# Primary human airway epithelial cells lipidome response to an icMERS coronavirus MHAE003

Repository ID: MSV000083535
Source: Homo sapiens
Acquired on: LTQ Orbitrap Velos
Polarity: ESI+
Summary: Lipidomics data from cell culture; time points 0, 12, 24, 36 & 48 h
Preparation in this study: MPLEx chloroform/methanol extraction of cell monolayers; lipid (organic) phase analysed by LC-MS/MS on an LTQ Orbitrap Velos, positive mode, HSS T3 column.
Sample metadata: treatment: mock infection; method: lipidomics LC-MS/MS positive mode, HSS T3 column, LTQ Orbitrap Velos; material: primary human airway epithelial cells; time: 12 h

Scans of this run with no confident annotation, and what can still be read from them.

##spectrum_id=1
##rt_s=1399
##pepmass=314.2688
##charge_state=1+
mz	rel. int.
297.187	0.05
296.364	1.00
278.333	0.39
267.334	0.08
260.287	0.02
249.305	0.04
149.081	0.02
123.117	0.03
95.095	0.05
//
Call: Ion formula probably C18H36NO3+. Some main peaks are unassigned, so the spectrum may be mixed.

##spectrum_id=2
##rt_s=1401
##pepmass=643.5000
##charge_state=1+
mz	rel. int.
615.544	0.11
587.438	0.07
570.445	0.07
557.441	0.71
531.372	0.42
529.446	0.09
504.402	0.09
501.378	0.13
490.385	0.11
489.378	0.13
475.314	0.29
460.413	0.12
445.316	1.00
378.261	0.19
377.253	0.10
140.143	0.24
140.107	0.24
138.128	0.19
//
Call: Likely inorganic or metal-containing ion. A better scan would help confirm this. Confidence 0.74.

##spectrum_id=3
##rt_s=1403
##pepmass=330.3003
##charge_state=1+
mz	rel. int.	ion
312.326	0.54
312.290	0.30	C19H38NO2+ (loss of H2O)
300.289	0.42	C18H38NO2+ (loss of CH2O)
294.279	0.47	C19H36NO+ (loss of 2 H2O)
282.279	1.00	C18H36NO+ (loss of CH4O2)
270.279	0.16	C17H36NO+ (loss of C2H4O2)
266.285	0.13	C18H36N+ (loss of CH2O2 + H2O)
265.252	0.14	C18H33O+ (loss of CH7NO2)
264.269	0.18	C18H34N+ (loss of CH6O3)
246.157	0.37
245.152	0.17
218.125	0.22
217.120	0.17
130.086	0.16	C6H12NO2+
111.117	0.37	C8H15+
109.101	0.12	C8H13+
97.101	0.80	C7H13+
95.086	0.20	C7H11+
//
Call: C19H40NO3+; most likely C19H39NO3 as [M+H]+. No structure assigned. Confidence 0.85.

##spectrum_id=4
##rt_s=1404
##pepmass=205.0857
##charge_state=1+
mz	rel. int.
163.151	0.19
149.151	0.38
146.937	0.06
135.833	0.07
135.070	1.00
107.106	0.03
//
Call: Ion formula probably C12H13O3+. A better scan would help confirm this. Some main peaks are unassigned, so the spectrum may be mixed.

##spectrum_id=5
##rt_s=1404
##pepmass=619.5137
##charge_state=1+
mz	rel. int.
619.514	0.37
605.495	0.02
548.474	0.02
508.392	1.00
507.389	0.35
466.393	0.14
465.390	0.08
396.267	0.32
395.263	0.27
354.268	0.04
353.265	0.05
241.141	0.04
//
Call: Likely inorganic or metal-containing ion. A better scan would help confirm this. Confidence 0.78.

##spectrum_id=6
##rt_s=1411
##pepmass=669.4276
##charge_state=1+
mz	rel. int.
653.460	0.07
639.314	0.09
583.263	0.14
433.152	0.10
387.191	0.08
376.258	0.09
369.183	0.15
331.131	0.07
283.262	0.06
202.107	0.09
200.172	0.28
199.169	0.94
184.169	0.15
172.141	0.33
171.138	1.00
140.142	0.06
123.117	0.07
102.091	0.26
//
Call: By mass alone: 140.142 C9H18N+, 123.117 C9H15+. No formula scored well. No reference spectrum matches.

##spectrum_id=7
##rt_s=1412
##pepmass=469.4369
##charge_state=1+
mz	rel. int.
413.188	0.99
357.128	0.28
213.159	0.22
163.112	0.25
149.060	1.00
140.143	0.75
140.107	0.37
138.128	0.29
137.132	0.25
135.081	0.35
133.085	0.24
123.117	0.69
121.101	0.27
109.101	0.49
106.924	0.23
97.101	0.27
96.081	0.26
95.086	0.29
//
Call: By mass alone: 140.143 C9H18N+, 138.128 C9H16N+, 123.117 C9H15+, 121.101 C9H13+, 109.101 C8H13+, 97.101 C7H13+, 96.081 C6H10N+, 95.086 C7H11+. No formula scored well. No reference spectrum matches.

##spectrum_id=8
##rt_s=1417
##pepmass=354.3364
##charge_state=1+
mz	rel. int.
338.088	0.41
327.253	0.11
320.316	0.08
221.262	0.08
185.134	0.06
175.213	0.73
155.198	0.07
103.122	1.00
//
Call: The ion is C22H44NO2+. A better scan would help confirm this. Some main peaks are unassigned, so the spectrum may be mixed.

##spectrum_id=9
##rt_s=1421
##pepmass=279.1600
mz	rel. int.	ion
261.258	0.04
261.223	0.04
195.138	0.02
166.094	0.14
165.163	0.02
165.091	0.11	C10H13O2+ (loss of C6H10O2)
163.148	0.03
152.078	0.05
151.075	0.07	C9H11O2+ (loss of C7H12O2)
149.023	1.00	C8H5O3+ (loss of C8H18O)
148.084	0.03
137.132	0.03
135.117	0.02
135.081	0.03
123.117	0.03
121.101	0.03
109.101	0.05	C8H13+ (loss of C8H10O4)
95.086	0.05	C7H11+ (loss of C9H12O4)
//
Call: C16H23O4+; most likely C16H22O4 as [M+H]+. No structure assigned. Class: Benzene and substituted derivatives. Confidence 0.86.

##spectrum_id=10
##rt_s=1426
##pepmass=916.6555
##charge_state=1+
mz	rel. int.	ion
309.279	1.00	C20H37O2+
177.112	0.03
133.086	0.13	C6H13O3+
//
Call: [M+NH4]+ of C46H90O16; a weak lead is CCCCCCCCC=CCCCCCCCC(=O)OCCOCCOCCOCCOCCOCCOCCOCCOCCOCCOCCOCCOCCOCCO or something close to it. A better scan would help confirm this. Confidence 0.70.
Ranked candidates for C46H90O16 [M+NH4]+: 70% CCCCCCCCC=CCCCCCCCC(=O)OCCOCCOCCOCCOCCOCCOCCOCCOCCOCCOCCOCCOCCOCCO | 30% none of these

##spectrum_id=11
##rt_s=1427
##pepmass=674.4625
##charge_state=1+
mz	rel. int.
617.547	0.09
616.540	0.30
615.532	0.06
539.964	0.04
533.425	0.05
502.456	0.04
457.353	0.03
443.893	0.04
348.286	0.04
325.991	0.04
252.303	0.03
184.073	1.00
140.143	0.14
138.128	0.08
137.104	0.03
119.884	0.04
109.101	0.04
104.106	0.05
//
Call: By mass alone: 140.143 C9H18N+, 138.128 C9H16N+, 104.106 C5H14NO+. Ranked ion formulas (unconfirmed): C39H64NO8+ (56% of fragment height). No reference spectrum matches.

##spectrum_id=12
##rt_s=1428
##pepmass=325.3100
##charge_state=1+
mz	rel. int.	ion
307.300	0.14	C21H39O+ (loss of H2O)
283.320	0.15
282.316	0.16
269.130	1.00
191.179	0.13
165.164	0.22	C12H21+ (loss of C9H20O2)
163.148	0.15	C12H19+ (loss of C9H22O2)
151.148	0.28	C11H19+ (loss of C10H22O2)
149.133	0.19	C11H17+ (loss of C10H24O2)
137.132	0.18	C10H17+ (loss of C11H24O2)
135.117	0.13	C10H15+ (loss of C11H26O2)
125.133	0.12	C9H17+
123.117	0.56	C9H15+
121.101	0.17	C9H13+
111.117	0.25	C8H15+
109.101	0.49	C8H13+
97.101	0.28	C7H13+
95.086	0.31	C7H11+
//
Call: C21H41O2+; most likely C21H40O2 as [M+H]+. No structure assigned. Confidence 0.87.

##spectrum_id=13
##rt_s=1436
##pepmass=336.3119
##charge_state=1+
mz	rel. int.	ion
336.312	1.00	C19H38N5+ (precursor)
224.187	0.30	C11H22N5+ (loss of C8H16)
112.062	0.24
//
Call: [M+H]+ of C19H37N5; best candidate, uncertain: CC(C)(C)CC(C)(C)Nc1ncnc(NC(C)(C)CC(C)(C)C)n1. Class: Triazines. Confidence 0.51.
Ranked candidates for C19H37N5 [M+H]+: 51% CC(C)(C)CC(C)(C)Nc1ncnc(NC(C)(C)CC(C)(C)C)n1 | 6% 2-N,4-N-bis(2-ethylhexyl)-1,3,5-triazine-2,4-diamine, CCCCC(CC)CNc1ncnc(NCC(CC)CCCC)n1 | 3% CCC(C)(C)C(C)(C)Nc1ncnc(NC(C)(C)C(C)(C)CC)n1 | 40% none of these

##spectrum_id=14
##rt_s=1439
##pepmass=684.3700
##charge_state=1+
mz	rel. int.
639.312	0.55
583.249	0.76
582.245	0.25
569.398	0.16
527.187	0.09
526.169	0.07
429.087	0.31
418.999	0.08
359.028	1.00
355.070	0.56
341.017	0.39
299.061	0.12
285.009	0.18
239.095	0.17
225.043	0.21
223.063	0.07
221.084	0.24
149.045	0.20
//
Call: Likely siloxane background ion. Confidence 0.95.

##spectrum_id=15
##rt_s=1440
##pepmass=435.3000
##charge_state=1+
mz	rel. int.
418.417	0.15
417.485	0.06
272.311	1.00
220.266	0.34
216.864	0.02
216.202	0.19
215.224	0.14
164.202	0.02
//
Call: The ion is C28H39N2O2+. A better scan would help confirm this. Some main peaks are unassigned, so the spectrum may be mixed.

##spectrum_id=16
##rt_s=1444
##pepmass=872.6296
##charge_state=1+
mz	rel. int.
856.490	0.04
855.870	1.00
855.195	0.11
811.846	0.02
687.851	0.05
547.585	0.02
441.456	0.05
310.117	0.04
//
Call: The ion is C44H90NO15+. A better scan would help confirm this. Some main peaks are unassigned, so the spectrum may be mixed.

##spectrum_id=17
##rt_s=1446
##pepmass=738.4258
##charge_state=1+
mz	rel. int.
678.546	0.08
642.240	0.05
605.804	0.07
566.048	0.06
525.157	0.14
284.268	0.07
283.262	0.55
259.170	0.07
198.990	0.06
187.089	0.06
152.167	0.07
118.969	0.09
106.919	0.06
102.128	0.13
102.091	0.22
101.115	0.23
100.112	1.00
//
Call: By mass alone: 102.128 C6H16N+, 100.112 C6H14N+. No formula scored well. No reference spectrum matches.

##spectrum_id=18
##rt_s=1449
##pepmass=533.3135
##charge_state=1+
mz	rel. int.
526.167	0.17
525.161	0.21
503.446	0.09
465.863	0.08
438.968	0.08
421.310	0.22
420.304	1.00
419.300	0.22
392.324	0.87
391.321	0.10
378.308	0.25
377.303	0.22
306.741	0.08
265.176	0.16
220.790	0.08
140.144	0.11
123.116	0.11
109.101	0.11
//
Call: By mass alone: 140.144 C9H18N+, 123.116 C9H15+, 109.101 C8H13+. No formula scored well. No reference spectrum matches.

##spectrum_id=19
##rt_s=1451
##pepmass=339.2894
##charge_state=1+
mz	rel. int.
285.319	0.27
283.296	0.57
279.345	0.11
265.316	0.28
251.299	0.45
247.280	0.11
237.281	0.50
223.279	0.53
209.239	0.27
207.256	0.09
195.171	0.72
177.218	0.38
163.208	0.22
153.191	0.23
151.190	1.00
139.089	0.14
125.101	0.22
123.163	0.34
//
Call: The ion is C21H39O3+. A better scan would help confirm this. Some main peaks are unassigned, so the spectrum may be mixed.

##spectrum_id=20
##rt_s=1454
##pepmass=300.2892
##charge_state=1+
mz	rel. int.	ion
300.293	0.52
282.315	0.52
282.280	0.39	C18H36NO+ (loss of H2O)
272.294	0.27	C17H38NO+ (loss of CO)
270.279	0.64	C17H36NO+ (loss of CH2O)
254.284	0.18	C17H36N+ (loss of CH2O2)
187.189	0.27
186.185	0.13	C11H24NO+ (loss of C7H14O)
184.206	0.94	C12H26N+ (loss of C6H12O2)
171.145	0.20
170.141	0.16
156.174	1.00	C10H22N+ (loss of C8H16O2)
156.121	0.59
155.118	0.68
154.142	0.24
153.138	0.23
140.143	0.74	C9H18N+ (loss of C9H20O2)
112.100	0.12
//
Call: C18H38NO2+; most likely C18H37NO2 as [M+H]+. No structure assigned. Confidence 0.81.

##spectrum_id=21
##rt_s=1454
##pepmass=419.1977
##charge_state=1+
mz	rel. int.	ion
419.197	0.30	C23H32O5P+ (precursor)
401.187	0.52	C23H30O4P+ (loss of H2O)
363.135	0.67	C19H24O5P+ (loss of C4H8)
345.125	1.00	C19H22O4P+ (loss of C4H10O)
307.073	0.42	C15H16O5P+ (loss of C8H16)
289.062	0.50	C15H14O4P+ (loss of C8H18O)
213.031	0.02
175.015	0.03
149.059	0.03
123.117	0.02
109.101	0.03
//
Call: Ion formula probably C23H32O5P+. Confidence 0.68.

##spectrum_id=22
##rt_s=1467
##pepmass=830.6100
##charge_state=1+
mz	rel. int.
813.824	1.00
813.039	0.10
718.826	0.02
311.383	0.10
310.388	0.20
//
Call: Ion formula probably C42H86NO14+. The selected precursor is its M+2 isotope peak.

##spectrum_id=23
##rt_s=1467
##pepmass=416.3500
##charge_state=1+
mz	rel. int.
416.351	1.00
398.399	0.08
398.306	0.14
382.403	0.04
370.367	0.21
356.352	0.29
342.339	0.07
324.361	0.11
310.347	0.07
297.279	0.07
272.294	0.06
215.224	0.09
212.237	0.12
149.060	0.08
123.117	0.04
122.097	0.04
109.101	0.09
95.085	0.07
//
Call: By mass alone: 123.117 C9H15+, 122.097 C8H12N+, 109.101 C8H13+, 95.085 C7H11+. No formula scored well. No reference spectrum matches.

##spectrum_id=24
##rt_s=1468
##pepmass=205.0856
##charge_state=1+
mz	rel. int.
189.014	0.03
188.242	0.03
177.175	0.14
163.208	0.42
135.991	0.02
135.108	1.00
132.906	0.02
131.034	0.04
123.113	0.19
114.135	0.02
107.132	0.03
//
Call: The ion is C12H13O3+. A better scan would help confirm this. Some main peaks are unassigned, so the spectrum may be mixed.

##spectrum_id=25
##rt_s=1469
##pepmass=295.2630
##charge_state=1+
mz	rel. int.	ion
277.252	0.53	C19H33O+ (loss of H2O)
249.258	0.23	C18H33+ (loss of CH2O2)
238.217	0.47
196.169	0.27
193.195	0.22	C14H25+ (loss of C5H10O2)
179.143	0.21	C12H19O+ (loss of C7H16O)
165.163	0.47	C12H21+ (loss of C7H14O2)
151.148	0.50	C11H19+ (loss of C8H16O2)
151.111	0.23	C10H15O+ (loss of C9H20O)
140.143	0.23
137.132	0.61	C10H17+ (loss of C9H18O2)
127.075	0.22	C7H11O2+ (loss of C12H24)
123.117	0.87	C9H15+ (loss of C10H20O2)
113.060	0.32	C6H9O2+ (loss of C13H26)
111.117	0.27	C8H15+ (loss of C11H20O2)
109.101	1.00	C8H13+ (loss of C11H22O2)
97.101	0.46	C7H13+ (loss of C12H22O2)
95.086	0.76	C7H11+
//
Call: Ion formula probably C19H35O2+. Confidence 0.80.
